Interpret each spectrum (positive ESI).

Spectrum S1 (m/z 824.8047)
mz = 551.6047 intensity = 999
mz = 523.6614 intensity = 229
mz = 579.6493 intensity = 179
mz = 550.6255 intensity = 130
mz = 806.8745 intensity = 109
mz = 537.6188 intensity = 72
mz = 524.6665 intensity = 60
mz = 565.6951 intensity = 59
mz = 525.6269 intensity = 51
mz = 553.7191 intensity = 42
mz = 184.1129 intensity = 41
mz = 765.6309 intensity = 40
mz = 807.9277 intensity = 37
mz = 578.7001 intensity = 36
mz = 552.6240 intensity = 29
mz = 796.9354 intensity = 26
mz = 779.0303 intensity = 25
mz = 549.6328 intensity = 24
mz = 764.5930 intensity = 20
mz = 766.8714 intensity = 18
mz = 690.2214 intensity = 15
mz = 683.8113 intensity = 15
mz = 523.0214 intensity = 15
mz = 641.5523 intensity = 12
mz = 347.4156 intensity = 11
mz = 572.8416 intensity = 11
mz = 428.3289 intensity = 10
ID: Ion formula probably C52H106NO5+. This scan alone may not settle the call. Eluted at 72.7 min.

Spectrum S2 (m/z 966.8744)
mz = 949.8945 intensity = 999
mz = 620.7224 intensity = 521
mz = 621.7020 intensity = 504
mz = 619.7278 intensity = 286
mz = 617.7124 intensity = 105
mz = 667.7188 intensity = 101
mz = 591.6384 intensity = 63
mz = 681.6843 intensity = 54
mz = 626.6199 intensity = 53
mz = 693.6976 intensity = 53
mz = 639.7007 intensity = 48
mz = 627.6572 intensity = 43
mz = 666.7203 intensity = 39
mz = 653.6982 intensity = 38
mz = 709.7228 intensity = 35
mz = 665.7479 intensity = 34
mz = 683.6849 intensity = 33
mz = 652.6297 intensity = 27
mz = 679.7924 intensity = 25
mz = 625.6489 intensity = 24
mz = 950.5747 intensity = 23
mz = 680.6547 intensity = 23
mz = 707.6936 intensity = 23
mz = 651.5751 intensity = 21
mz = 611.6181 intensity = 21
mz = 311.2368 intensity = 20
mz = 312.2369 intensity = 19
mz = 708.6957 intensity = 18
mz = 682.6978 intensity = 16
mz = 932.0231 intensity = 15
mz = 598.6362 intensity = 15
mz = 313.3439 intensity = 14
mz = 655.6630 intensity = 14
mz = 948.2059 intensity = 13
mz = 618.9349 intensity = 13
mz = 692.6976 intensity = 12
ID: Ion formula probably C63H114NO5+. What was isolated is the M+2 isotope of that ion. Eluted at 72.7 min.

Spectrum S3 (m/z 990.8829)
mz = 645.6789 intensity = 999
mz = 973.9865 intensity = 477
mz = 706.6836 intensity = 161 ann = C49H88NO+
mz = 651.6183 intensity = 155
mz = 684.7524 intensity = 113
mz = 705.7703 intensity = 106
mz = 623.6803 intensity = 105
mz = 691.6110 intensity = 104 ann = C43H81NO5+•
mz = 733.7061 intensity = 94 ann = C48H93O4+
mz = 649.6647 intensity = 91 ann = C47H85+
mz = 734.7756 intensity = 86 ann = C49H100NO2+
mz = 707.7181 intensity = 85
mz = 624.5845 intensity = 84
mz = 708.7432 intensity = 73
mz = 683.7457 intensity = 56
mz = 625.7146 intensity = 56
mz = 973.0477 intensity = 51
mz = 677.7955 intensity = 50
mz = 652.5641 intensity = 38
mz = 311.2894 intensity = 36
mz = 628.6709 intensity = 34
mz = 935.0656 intensity = 33
mz = 650.6698 intensity = 32
mz = 710.8416 intensity = 30
mz = 974.6026 intensity = 24
mz = 663.7141 intensity = 23
mz = 678.7753 intensity = 22
mz = 680.7403 intensity = 22
mz = 955.2791 intensity = 21
mz = 717.7260 intensity = 20
mz = 709.7274 intensity = 20
mz = 622.6448 intensity = 20
mz = 930.9544 intensity = 19
mz = 719.6519 intensity = 17
mz = 653.6469 intensity = 16
mz = 855.8849 intensity = 16
ID: Ion formula probably C65H116NO5+. Estimated probability 0.58. Eluted at 72.8 min.

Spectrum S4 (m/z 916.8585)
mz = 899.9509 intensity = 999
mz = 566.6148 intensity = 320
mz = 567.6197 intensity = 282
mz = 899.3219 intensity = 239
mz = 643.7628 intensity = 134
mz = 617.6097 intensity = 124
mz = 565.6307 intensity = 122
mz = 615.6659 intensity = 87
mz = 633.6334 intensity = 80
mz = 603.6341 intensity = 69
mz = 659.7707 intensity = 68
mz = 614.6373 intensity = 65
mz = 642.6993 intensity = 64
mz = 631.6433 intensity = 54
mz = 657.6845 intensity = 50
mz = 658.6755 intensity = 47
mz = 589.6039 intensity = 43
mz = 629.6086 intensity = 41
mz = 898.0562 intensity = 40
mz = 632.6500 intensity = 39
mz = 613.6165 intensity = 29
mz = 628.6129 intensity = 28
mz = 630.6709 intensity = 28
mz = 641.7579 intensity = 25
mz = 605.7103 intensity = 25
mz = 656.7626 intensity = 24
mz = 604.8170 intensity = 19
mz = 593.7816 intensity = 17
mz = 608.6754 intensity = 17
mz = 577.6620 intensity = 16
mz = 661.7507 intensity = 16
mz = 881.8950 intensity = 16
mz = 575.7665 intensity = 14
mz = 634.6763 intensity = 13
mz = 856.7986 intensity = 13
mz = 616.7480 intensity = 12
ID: Ion formula probably C59H112NO5+. What was isolated is the M+2 isotope of that ion. Eluted at 72.8 min.

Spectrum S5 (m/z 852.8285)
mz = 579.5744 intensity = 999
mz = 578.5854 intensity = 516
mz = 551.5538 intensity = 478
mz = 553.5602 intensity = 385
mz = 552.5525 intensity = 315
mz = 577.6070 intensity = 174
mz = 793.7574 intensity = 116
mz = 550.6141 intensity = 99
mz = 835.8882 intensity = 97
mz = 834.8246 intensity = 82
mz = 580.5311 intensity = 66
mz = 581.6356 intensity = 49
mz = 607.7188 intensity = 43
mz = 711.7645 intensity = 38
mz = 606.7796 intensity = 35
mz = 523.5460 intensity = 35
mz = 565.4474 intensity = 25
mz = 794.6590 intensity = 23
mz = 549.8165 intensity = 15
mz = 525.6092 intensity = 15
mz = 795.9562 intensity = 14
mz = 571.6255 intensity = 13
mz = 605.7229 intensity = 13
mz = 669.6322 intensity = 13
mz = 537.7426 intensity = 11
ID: Ion formula probably C54H108NO5+. What was isolated is the M+2 isotope of that ion. Eluted at 72.8 min.

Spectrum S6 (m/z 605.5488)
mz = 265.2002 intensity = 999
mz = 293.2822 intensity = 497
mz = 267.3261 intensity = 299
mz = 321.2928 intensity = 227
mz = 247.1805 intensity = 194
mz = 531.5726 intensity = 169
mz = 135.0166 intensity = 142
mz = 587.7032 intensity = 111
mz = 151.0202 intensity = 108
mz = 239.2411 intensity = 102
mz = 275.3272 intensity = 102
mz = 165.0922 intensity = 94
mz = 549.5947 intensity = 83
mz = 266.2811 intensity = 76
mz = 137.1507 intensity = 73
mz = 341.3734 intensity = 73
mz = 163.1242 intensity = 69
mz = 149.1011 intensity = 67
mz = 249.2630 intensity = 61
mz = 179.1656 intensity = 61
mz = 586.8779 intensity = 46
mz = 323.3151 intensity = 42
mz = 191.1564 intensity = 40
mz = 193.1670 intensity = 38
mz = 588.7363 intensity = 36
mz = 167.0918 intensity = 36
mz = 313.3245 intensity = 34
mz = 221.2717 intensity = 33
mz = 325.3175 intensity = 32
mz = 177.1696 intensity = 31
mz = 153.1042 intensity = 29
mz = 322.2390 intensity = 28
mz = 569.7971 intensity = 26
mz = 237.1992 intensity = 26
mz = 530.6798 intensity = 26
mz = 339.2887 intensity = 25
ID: Ion formula probably C39H73O4+. Eluted at 72.9 min.

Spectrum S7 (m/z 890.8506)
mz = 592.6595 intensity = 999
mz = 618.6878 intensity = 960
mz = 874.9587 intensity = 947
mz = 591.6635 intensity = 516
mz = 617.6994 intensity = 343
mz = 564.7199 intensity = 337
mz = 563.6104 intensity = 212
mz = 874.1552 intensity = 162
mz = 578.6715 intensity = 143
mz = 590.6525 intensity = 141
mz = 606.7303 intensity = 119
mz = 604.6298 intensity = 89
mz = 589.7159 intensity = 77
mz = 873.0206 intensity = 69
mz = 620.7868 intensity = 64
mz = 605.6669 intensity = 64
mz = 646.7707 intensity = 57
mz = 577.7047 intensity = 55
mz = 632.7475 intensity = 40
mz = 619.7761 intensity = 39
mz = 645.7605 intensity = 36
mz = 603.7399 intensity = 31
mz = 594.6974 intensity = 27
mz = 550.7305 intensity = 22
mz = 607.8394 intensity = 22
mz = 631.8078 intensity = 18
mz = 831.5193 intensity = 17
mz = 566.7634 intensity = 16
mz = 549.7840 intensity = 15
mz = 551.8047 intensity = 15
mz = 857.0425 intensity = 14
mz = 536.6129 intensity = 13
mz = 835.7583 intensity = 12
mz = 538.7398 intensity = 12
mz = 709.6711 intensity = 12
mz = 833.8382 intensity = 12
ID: Ion formula probably C57H112NO5+. This scan alone may not settle the call. Eluted at 72.9 min.

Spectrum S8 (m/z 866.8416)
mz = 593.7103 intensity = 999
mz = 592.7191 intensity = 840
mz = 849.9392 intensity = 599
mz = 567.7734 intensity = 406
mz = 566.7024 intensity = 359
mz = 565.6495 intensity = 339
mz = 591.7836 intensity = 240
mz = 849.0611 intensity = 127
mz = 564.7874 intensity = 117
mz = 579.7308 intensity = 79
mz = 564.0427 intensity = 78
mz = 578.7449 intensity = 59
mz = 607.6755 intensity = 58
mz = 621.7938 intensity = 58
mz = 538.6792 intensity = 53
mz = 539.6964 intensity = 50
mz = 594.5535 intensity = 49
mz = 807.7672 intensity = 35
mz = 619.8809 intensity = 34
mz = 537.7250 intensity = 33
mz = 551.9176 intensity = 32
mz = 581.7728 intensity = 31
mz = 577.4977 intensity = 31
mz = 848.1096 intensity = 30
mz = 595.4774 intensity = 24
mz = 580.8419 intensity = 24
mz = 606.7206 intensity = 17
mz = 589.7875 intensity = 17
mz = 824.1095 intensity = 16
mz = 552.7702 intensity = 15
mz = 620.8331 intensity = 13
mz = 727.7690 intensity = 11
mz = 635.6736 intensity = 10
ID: Ion formula probably C55H110NO5+. What was isolated is the M+2 isotope of that ion. Eluted at 72.9 min.

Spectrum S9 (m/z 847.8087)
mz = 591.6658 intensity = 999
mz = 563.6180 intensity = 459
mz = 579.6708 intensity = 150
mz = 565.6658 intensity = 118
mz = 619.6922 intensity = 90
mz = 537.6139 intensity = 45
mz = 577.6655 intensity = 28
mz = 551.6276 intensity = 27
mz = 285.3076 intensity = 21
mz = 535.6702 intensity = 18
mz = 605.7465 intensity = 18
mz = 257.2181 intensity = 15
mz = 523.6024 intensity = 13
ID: Ion formula probably C55H107O5+. This scan alone may not settle the call. Eluted at 72.9 min.

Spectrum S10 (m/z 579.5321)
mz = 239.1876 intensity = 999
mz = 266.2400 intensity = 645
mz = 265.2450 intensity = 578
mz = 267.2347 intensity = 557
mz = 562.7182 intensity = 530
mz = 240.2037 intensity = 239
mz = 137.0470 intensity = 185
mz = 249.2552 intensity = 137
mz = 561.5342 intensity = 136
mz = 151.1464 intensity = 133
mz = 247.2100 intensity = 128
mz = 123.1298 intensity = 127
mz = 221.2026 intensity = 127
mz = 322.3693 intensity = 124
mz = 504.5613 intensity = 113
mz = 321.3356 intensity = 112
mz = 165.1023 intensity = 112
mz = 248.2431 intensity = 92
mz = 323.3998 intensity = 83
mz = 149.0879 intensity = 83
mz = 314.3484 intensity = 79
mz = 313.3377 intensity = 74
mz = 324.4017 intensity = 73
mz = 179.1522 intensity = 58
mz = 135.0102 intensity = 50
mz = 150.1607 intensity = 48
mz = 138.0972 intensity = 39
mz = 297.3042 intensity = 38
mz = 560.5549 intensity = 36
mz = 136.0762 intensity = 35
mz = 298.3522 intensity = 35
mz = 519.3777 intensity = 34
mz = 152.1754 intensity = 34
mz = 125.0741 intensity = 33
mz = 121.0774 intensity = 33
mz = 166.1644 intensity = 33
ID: Ion formula C37H71O4+; adduct and structure open. This scan alone may not settle the call. Eluted at 73.0 min.

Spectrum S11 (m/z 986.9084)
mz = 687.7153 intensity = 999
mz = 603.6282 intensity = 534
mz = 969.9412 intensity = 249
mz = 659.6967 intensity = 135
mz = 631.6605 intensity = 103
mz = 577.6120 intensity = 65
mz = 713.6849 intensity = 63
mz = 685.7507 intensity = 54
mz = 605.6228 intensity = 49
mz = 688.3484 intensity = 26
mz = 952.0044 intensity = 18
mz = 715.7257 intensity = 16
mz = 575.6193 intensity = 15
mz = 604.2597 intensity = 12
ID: Ion formula C63H120NO6+; adduct and structure open. This scan alone may not settle the call. Eluted at 73.0 min.

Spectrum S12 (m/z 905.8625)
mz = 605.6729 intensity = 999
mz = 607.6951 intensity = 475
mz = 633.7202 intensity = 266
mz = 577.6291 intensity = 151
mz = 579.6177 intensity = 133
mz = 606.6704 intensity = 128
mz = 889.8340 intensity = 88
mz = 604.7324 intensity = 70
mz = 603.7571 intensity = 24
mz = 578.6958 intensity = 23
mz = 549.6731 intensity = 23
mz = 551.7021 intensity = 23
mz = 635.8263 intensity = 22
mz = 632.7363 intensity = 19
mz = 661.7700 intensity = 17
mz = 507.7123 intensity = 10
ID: Ion formula probably C57H113N2O5+. This scan alone may not settle the call. Eluted at 73.0 min.

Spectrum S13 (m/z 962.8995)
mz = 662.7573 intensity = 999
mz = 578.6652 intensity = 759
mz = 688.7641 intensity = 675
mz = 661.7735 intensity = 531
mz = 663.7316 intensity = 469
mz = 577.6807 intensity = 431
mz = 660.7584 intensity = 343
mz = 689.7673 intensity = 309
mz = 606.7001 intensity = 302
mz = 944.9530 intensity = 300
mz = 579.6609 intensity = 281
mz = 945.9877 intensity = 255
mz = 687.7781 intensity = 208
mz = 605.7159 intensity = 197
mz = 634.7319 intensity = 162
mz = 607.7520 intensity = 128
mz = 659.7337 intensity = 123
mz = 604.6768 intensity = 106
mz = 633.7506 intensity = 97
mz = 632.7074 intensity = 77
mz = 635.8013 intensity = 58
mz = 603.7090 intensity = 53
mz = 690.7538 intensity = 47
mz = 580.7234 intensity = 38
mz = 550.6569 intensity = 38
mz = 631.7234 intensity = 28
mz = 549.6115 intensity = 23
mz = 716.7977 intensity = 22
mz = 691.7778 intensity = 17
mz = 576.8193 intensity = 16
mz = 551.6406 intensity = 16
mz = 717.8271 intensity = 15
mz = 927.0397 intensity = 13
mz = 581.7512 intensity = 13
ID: Ion formula probably C61H118NO6+. What was isolated is the M+2 isotope of that ion. Eluted at 73.1 min.

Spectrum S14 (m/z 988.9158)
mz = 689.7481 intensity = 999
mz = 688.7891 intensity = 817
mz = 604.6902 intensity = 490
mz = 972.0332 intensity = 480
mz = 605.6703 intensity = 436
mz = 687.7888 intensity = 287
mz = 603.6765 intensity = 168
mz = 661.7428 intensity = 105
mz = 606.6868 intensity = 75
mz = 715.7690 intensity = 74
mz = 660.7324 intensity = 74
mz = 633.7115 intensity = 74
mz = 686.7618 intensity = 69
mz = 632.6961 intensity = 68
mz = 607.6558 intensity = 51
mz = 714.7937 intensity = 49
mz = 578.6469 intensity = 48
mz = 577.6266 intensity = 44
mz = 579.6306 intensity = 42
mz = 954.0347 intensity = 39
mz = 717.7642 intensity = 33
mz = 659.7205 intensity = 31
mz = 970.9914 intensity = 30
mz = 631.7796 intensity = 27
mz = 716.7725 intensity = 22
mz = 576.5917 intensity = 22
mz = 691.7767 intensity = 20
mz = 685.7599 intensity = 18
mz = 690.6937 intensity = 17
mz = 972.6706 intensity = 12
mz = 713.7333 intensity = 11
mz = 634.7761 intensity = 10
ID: Ion formula probably C63H120NO6+. What was isolated is the M+2 isotope of that ion. Eluted at 73.1 min.

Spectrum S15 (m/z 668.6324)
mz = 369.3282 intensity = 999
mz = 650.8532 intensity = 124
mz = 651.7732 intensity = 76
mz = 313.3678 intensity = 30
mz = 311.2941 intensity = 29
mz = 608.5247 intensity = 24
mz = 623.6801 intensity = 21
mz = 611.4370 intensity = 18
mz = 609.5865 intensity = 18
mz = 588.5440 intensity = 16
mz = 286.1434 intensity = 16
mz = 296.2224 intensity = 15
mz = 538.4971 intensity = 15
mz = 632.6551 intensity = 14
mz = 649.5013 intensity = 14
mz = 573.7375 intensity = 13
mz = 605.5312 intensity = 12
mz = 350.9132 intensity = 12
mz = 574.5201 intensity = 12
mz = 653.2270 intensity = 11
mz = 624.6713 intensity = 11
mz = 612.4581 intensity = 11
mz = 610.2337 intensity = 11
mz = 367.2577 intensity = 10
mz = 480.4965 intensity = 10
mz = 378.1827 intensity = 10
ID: Ion formula probably C45H82NO2+. This scan alone may not settle the call. Much of the strong signal is not assigned to this ion. Eluted at 73.2 min.

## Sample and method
Source: Homo sapiens
MS platform: LTQ Orbitrap Velos
Run details: method: lipidomics, positive mode; time: 12 hours; treatment: MERS-CoV delta4b mutant infection; material: Calu-3 2B4 cells
Dataset: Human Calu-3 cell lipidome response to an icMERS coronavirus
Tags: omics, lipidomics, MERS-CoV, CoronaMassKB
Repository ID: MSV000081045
